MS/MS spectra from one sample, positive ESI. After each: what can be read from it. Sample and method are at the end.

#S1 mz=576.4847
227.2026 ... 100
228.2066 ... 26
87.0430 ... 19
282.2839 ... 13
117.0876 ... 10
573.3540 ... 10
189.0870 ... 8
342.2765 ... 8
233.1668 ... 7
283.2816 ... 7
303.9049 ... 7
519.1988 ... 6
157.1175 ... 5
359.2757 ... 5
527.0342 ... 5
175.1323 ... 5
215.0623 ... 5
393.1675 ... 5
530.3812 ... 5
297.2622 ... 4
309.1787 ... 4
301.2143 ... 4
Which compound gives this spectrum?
Tentative composition C32H66NO7+. This ion alone may not settle the call. RT 550 s.

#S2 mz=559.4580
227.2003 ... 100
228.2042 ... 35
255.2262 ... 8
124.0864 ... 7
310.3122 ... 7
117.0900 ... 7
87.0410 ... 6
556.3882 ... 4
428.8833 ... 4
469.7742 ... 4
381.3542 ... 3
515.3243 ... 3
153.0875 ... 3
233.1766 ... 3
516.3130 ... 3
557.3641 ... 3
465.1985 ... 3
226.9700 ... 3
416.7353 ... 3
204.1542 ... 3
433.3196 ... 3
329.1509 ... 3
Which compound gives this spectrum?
C32H63O7+; most likely C32H62O7 as [M+H]+. No structure assigned. A better scan would help confirm this. RT 550 s.
Peak assignments: 117.0900 = C6H13O2+ | 227.2003 = C14H27O2+
Chance of each structure: CCCCCCCCCCCC(=O)OCCOCCOCCOCCOC(=O)CCCCCCCCCCC as [M+H]+ (0.45) | CCCCCCCCCCCC(=O)OCCOCCOCCOCCOCCOCCOCCCCCCCC as [M+H-H2O]+ (0.07) | none of these (0.48)

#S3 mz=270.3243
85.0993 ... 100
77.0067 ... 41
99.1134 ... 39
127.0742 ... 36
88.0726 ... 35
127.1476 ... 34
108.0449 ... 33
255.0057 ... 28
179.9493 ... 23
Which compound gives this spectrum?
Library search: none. Formula: undetermined. RT 560 s.

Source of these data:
Organism: Homo sapiens
Instrument: maXis
Study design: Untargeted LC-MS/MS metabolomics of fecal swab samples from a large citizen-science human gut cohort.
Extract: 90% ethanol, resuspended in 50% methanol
Material: feces
Project: AmericanGut3K dataset
Repository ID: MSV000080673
